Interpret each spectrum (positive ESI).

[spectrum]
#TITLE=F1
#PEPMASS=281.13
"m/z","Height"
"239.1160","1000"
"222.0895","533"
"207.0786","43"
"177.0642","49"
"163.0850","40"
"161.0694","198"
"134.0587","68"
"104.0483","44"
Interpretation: Unknown.

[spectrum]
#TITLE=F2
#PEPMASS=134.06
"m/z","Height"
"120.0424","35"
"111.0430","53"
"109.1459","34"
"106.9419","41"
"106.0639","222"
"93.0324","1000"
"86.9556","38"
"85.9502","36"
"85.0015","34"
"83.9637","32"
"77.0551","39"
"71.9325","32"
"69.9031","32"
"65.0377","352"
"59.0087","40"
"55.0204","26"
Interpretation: No annotation.

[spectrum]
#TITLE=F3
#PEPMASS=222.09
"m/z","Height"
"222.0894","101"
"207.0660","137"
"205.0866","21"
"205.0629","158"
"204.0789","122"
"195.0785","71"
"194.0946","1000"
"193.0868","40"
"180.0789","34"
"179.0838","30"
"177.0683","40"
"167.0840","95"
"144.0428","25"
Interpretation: Unassigned.

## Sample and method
MS platform: LTQ Orbitrap
Sample metadata: extract: 75% methanol with 0.1% formic acid; material: polyphenol standard compound; run type: standard
Study: MSn study of polyphenol standards
